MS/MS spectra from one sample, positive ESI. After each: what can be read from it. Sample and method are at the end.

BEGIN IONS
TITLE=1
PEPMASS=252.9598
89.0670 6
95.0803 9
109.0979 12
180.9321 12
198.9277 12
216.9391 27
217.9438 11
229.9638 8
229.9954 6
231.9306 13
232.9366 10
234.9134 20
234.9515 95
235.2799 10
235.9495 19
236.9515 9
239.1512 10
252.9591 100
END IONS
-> Likely inorganic or metal-containing ion. Confidence 0.80. Retention 1.7 min.

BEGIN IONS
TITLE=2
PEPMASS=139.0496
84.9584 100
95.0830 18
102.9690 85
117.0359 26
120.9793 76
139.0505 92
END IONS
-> Likely inorganic or metal-containing ion. Confidence 0.80. Retention 1.8 min.

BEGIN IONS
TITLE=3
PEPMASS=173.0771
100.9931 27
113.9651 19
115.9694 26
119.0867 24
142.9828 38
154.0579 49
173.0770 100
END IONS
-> Tentative composition C6H14NaO4+. This ion alone may not settle the call. Some main peaks are unassigned, so the spectrum may be mixed. Retention 1.8 min.

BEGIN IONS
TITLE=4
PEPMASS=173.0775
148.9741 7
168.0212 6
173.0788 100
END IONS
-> Tentative composition C6H14NaO4+. This ion alone may not settle the call. Retention 1.8 min.

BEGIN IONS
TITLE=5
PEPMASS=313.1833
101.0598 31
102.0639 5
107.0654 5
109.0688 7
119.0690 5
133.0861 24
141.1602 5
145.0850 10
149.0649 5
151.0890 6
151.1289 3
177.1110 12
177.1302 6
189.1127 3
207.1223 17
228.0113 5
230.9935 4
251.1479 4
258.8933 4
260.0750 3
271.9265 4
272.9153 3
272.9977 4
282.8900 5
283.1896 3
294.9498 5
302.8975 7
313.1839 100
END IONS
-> C13H29O8+; most likely C13H28O8 as [M+H]+. No structure assigned. Likely class: Glycerolipids. A better scan would help confirm this. Confidence 0.90. Retention 1.9 min.
Assigned peaks: 101.0598 C5H9O2+ | 119.0690 C5H11O3+ | 133.0861 C6H13O3+ | 145.0850 C7H13O3+ | 177.1110 C8H17O4+ | 207.1223 C9H19O5+ | 251.1479 C11H23O6+ (loss of C2H6O2) | 313.1839 C13H29O8+ precursor
Candidates for C13H28O8 [M+H]+, with the chance of each: OCCOCCOCCOCC(O)COCCOCCO (in silico): 8% | pentaerythritol ethoxylate (3/4 EO/OH), OCCOCC(COCCO)(COCCO)COCCO: 5% | none of these: 87%

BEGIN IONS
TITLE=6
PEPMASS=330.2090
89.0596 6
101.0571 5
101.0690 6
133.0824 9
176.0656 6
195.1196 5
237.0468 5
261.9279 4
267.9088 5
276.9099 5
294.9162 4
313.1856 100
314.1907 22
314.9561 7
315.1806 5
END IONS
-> Candidate ion formulas, none certain: C17H32NO3S+, score 0.35. Low-mass fragments fit 89.0596 C4H9O2+. Retention 1.9 min.

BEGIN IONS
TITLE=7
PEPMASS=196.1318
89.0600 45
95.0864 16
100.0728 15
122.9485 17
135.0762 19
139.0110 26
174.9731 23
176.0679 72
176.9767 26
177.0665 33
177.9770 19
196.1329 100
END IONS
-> Low-mass fragments fit 95.0864 C7H11+, 89.0600 C4H9O2+. Often a marker: 89.0600 (polyethylene glycol unit); isomers are possible. Retention 2.0 min.

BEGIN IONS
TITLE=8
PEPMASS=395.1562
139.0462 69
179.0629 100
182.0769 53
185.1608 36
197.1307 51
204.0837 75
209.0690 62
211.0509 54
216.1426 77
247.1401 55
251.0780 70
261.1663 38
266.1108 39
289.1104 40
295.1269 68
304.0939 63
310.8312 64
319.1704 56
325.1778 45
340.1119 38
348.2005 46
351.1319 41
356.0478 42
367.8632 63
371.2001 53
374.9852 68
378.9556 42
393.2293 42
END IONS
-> Losses from the precursor: C3H9NO2 to 304.0939, C5H7NO3 to 266.1108. Retention 2.3 min.

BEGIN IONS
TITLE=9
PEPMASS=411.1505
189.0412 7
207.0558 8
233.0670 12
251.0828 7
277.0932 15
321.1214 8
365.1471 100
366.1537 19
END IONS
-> Candidate ion formulas, none certain: C17H23N4O8+, score 0.12. Losses from the precursor: CH2O2 to 365.1471. Retention 2.3 min.

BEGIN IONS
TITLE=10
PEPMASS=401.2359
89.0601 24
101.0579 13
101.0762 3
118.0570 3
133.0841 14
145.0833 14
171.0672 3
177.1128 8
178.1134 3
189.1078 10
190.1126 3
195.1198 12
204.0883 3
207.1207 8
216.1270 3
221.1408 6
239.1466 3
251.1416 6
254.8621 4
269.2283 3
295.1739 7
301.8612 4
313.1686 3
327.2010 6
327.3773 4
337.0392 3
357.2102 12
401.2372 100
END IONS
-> C17H37O10+; most likely C17H36O10 as [M+H]+. No structure assigned. Retention 2.3 min.

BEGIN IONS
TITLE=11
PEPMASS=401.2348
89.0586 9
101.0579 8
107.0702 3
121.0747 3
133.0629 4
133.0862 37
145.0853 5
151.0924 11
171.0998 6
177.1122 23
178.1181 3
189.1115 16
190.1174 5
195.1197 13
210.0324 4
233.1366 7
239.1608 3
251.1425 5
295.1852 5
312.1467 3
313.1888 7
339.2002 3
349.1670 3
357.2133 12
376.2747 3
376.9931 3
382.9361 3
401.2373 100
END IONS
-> C17H37O10+; most likely C17H36O10 as [M+H]+. No structure assigned. Confidence 0.89. Retention 2.4 min.
Assigned peaks: 89.0586 C4H9O2+ | 107.0702 C4H11O3+ | 133.0862 C6H13O3+ | 145.0853 C7H13O3+ | 171.0998 C9H15O3+ | 177.1122 C8H17O4+ | 189.1115 C9H17O4+ | 313.1888 C13H29O8+ (loss of C4H8O2) | 339.2002 C15H31O8+ (loss of C2H6O2) | 357.2133 C15H33O9+ (loss of C2H4O) | 401.2373 C17H37O10+ precursor

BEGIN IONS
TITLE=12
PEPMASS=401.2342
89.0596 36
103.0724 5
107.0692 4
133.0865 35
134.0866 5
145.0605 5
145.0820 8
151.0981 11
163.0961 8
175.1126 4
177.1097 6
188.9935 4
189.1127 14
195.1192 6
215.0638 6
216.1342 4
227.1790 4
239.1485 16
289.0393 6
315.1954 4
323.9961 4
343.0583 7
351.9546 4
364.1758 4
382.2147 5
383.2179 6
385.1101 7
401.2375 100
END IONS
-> C17H37O10+; most likely C17H36O10 as [M+H]+. No structure assigned. A better scan would help confirm this. Confidence 0.74. Retention 2.4 min.
Assigned peaks: 89.0596 C4H9O2+ | 107.0692 C4H11O3+ | 133.0865 C6H13O3+ | 151.0981 C6H15O4+ | 163.0961 C7H15O4+ | 175.1126 C12H15O+ | 189.1127 C9H17O4+ | 195.1192 C15H15+ | 239.1485 C10H23O6+ | 401.2375 C17H37O10+ precursor
Candidates for C17H36O10 [M+H]+, with the chance of each: OCCOCCOCCOCC(CO)(COCCO)COCCOCCO: 27% | OCCOCCOCC(COCCO)(COCCO)COCCOCCO: 19% | COC(O)COCCOCCOCCOCCOCCOCCOCCO: 5% | none of these: 49%

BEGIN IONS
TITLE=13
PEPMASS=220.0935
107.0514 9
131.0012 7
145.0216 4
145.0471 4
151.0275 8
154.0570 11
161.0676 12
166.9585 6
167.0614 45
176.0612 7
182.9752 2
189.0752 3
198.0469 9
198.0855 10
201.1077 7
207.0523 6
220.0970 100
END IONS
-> Tentative composition C10H15NNaO3+. This ion alone may not settle the call. Retention 2.4 min.

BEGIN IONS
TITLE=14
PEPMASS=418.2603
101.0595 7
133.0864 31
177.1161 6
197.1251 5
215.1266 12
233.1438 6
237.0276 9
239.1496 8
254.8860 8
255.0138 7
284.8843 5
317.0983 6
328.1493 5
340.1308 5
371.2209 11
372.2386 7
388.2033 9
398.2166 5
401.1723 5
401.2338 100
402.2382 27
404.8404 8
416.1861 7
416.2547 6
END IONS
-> Tentative composition C17H40NO10+. A better scan would help confirm this. Confidence 0.67. Retention 2.4 min.
Assigned peaks: 101.0595 C5H9O2+ | 133.0864 C6H13O3+ | 215.1266 C11H19O4+ | 239.1496 C10H23O6+ | 401.2338 C17H37O10+ (loss of NH3)

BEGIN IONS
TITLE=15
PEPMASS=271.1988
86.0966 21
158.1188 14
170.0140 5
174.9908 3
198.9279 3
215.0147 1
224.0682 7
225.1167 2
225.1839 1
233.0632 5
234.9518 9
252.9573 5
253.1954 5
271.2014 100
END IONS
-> The ion is C14H27N2O3+. A better scan would help confirm this. Retention 2.4 min.

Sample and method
Organism: Homo sapiens
MS platform: maXis
Material: facial skin swab
Method: C18 reverse phase, ESI positive, maXis
Extract: ethanol-water 1:1
Clinical group: healthy
Study: Shiseido skin samples
Repository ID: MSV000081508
